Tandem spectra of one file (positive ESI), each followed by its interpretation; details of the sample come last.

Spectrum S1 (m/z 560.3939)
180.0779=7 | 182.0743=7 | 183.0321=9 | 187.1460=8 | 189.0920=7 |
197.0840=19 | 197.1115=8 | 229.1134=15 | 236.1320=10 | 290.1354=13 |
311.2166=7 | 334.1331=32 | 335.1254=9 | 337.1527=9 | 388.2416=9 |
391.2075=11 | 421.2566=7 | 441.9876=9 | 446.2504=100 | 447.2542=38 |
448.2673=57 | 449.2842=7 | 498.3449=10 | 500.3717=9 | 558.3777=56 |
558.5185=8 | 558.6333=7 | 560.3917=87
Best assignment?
Best ion formula, uncertain: C31H55NNaO6+. This scan alone may not settle the call. Confidence 0.60. Eluted at 9.2 min.
Fragment ions: 560.3917 precursor; 500.3717 C29H51NNaO4+ (loss of C2H4O2); 448.2673 C23H39NNaO6+ (loss of C8H16); 446.2504 C23H37NNaO6+ (loss of C8H18); 391.2075 C20H32NaO6+ (loss of C11H23N); 290.1354 C14H21NNaO4+; 197.0840 C13H11NO+•

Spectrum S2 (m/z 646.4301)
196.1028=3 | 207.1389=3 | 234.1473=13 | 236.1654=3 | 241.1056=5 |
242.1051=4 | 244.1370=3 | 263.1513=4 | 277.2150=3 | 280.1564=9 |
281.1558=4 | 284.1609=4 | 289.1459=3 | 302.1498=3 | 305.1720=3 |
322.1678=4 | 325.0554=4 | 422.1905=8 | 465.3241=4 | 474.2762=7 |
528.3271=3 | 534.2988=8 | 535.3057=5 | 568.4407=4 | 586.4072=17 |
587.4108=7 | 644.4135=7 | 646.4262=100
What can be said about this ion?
Best ion formula, uncertain: C35H61NNaO8+. This scan alone may not settle the call. Eluted at 9.1 min.

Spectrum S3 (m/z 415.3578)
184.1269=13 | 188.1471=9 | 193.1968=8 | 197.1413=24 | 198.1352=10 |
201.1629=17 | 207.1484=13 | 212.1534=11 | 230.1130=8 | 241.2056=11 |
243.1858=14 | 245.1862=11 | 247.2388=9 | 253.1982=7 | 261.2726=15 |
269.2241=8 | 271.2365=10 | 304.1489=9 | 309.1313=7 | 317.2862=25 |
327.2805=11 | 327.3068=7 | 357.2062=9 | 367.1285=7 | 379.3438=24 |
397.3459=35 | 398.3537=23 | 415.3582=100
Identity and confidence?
Composition C28H47O2+; not identified further. This scan alone may not settle the call. Eluted at 9.2 min.

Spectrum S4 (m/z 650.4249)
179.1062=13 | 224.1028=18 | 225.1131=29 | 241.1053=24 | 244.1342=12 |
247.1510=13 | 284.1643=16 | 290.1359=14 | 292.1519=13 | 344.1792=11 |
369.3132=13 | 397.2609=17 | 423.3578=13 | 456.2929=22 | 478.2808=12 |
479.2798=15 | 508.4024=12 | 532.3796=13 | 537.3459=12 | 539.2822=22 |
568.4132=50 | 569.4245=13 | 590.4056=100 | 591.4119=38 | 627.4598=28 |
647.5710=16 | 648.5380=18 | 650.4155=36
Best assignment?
Best ion formula, uncertain: C36H60NO9+. Eluted at 9.1 min.

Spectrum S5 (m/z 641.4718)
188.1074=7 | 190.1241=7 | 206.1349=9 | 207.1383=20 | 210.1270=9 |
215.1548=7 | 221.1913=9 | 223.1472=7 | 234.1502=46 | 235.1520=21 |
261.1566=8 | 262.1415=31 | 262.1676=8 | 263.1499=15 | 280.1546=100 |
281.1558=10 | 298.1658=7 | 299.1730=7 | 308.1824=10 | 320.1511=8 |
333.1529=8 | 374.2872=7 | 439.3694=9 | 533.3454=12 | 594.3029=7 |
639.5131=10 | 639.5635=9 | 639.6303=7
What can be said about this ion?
Best ion formula, uncertain: C35H65N2O8+. Another ion of the same compound would help confirm this. Confidence 0.69. Eluted at 9.2 min.
Fragment ions: 333.1529 C15H25O8+; 298.1658 C15H24NO5+; 280.1546 C15H22NO4+; 263.1499 C12H23O6+; 223.1472 C17H19+; 215.1548 C14H19N2+; 210.1270 C15H16N+; 207.1383 C13H19O2+; 188.1074 C12H14NO+

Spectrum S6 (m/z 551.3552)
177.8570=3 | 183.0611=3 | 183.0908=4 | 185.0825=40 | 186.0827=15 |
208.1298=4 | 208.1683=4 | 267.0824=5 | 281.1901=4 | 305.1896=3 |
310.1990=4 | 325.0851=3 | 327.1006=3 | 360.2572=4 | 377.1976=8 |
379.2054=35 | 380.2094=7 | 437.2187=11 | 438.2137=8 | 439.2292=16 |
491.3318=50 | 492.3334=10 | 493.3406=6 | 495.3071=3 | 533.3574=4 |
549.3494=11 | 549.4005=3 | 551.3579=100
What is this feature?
Best ion formula, uncertain: C29H52NaO8+. This scan alone may not settle the call. Eluted at 9.0 min.

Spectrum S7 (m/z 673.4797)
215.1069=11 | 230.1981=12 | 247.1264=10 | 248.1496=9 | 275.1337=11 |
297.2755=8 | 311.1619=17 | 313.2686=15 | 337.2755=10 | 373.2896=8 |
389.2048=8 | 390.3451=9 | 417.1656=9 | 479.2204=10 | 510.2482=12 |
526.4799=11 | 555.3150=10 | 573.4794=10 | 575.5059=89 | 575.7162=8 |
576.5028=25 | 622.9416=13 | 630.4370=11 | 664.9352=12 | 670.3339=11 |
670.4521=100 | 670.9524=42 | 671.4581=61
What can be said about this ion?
Composition C37H70O8P+; not identified further. Eluted at 8.9 min.

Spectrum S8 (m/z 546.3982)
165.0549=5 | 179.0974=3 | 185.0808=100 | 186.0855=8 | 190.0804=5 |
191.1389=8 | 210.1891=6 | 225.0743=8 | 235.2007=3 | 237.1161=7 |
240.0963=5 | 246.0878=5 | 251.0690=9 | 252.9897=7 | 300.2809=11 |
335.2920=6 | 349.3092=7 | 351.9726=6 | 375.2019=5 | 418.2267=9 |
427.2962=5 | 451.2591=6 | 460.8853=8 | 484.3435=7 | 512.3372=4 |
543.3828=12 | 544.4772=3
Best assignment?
Best ion formula, uncertain: C29H56NO8+. Another ion of the same compound would help confirm this. Confidence 0.68. Eluted at 8.9 min.
Fragment ions: 375.2019 C18H31O8+ (loss of C11H25N); 349.3092 C23H41O2+ (loss of C6H15NO6); 300.2809 C22H36+•; 185.0808 C9H13O4+; 165.0549 C9H9O3+

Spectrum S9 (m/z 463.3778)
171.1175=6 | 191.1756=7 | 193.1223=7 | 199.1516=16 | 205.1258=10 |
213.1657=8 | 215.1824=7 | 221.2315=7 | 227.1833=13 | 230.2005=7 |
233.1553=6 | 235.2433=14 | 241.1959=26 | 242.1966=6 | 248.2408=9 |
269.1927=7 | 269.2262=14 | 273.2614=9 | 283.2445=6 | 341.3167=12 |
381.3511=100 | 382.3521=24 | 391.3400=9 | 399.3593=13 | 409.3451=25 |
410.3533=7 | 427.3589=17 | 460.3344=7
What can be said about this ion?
Ion C29H51O4+, likely [M+H]+ of C29H50O4; structure open. This scan alone may not settle the call. Confidence 0.74. Eluted at 9.0 min.
Fragment ions: 409.3451 C29H45O+ (loss of 3 H2O); 381.3511 C28H45+ (loss of CH6O4); 241.1959 C18H25+; 193.1223 C12H17O2+; 171.1175 C13H15+

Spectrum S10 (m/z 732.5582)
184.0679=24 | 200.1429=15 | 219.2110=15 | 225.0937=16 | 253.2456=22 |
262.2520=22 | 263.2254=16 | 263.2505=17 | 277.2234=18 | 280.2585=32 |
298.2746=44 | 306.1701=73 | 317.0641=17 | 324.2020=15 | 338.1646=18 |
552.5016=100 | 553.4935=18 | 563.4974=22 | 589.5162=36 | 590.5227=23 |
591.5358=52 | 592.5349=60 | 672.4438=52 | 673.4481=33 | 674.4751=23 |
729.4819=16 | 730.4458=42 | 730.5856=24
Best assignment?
Best ion formula, uncertain: C40H78NO10+. This scan alone may not settle the call. Eluted at 9.2 min.

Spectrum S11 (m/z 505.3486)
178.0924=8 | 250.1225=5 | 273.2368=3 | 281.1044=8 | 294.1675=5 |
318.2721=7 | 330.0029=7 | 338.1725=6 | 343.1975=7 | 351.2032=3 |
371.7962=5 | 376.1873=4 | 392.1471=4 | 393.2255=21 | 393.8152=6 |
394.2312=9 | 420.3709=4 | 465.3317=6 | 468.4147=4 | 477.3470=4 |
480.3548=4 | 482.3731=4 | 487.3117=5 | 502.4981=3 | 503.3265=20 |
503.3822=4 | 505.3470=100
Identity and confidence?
Best ion formula, uncertain: C28H50NaO6+. This scan alone may not settle the call. Eluted at 9.1 min.

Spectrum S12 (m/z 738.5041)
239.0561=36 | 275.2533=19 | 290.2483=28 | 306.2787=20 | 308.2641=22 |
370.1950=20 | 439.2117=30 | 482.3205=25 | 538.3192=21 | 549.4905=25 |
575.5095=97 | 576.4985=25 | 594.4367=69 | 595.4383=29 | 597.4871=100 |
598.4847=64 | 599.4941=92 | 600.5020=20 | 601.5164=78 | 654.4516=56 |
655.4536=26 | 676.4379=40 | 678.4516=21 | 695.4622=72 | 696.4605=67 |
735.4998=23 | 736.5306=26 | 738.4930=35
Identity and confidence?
Best ion formula, uncertain: C39H74NNaO8P+. Likely class: Glycerophospholipids. Confidence 0.57. Eluted at 9.0 min.
Fragment ions: 695.4622 C37H69NaO8P+ (loss of C2H5N); 654.4516 C36H65NO7P+ (loss of C3H9NaO); 601.5164 C37H70NaO4+ (loss of C2H4NO4P); 549.4905 C38H63NO+•; 306.2787 C20H36NO+; 290.2483 C19H32NO+

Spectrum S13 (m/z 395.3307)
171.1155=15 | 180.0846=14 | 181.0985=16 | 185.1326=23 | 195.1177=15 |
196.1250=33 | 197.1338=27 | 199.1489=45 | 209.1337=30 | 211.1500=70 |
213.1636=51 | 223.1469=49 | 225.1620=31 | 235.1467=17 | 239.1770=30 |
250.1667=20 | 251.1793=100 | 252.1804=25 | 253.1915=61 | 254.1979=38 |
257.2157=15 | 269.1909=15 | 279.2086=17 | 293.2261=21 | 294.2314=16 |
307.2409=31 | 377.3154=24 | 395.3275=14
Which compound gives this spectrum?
Best ion formula, uncertain: C28H43O+. This scan alone may not settle the call. Eluted at 8.9 min.

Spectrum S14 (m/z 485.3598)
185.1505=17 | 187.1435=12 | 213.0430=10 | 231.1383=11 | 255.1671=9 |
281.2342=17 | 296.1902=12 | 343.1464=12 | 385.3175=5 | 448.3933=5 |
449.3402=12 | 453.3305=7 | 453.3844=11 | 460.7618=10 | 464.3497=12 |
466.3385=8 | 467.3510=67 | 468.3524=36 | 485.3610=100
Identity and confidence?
Best ion formula, uncertain: C29H50NaO4+. Another ion of the same compound would help confirm this. Eluted at 9.0 min.

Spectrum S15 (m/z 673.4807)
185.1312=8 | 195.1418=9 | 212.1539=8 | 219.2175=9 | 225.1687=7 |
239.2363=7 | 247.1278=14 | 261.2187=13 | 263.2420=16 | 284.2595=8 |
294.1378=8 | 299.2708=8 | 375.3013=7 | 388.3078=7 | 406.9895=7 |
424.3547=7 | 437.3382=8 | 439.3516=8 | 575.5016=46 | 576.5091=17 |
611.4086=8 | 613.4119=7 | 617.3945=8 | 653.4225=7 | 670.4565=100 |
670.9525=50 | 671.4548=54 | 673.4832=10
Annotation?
Best ion formula, uncertain: C37H70O8P+. Eluted at 8.9 min.

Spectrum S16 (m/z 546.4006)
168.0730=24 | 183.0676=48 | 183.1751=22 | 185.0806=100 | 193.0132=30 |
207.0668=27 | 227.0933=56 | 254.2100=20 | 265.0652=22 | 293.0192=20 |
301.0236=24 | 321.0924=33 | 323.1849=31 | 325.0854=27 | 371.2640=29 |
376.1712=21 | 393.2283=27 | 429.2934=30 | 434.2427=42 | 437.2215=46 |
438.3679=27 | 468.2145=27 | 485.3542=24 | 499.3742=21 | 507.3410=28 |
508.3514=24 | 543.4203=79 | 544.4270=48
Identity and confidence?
Best ion formula, uncertain: C29H56NO8+. Another ion of the same compound would help confirm this. Much of the strong signal is not assigned to this ion. Eluted at 9.0 min.

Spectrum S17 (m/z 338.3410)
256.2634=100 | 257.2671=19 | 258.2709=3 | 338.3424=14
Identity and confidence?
Likely N-cyclohexylhexadecanamide, CCCCCCCCCCCCCCCC(=O)NC1CCCCC1 or a close isomer (C22H43NO, [M+H]+). Likely class: Fatty Acyls. Confidence 0.74. Eluted at 9.1 min.
Fragment ions: 338.3424 precursor; 256.2634 C16H34NO+ (loss of C6H10)
Candidates for C22H43NO [M+H]+, with the chance of each: N-cyclohexylhexadecanamide, CCCCCCCCCCCCCCCC(=O)NC1CCCCC1, p=0.74; other, p=0.26

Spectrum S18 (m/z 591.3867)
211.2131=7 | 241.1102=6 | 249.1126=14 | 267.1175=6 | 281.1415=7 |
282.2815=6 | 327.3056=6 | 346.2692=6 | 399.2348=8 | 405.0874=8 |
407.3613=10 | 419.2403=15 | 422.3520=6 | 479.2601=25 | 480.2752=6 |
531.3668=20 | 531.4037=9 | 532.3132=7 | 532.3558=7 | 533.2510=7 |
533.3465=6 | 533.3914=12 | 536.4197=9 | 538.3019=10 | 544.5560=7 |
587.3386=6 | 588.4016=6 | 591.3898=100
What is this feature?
Precursor loses C3H9N to 532.3132, C2H4O2 to 531.3668. Eluted at 9.1 min.

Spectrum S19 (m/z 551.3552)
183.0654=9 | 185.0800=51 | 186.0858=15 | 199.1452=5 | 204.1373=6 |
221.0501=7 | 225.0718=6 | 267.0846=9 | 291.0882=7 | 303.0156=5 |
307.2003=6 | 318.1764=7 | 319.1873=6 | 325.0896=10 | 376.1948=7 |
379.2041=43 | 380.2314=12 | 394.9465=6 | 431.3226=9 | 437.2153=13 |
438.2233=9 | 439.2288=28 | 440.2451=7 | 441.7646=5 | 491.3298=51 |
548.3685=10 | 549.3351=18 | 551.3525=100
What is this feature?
Best ion formula, uncertain: C29H52NaO8+. This scan alone may not settle the call. Eluted at 9.0 min.

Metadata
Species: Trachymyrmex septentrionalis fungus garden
Acquired on: maXis
Extract: dichloromethane/methanol
Method: C18 reversed phase, ESI, maXis Q-TOF
Material: fungus garden
Study: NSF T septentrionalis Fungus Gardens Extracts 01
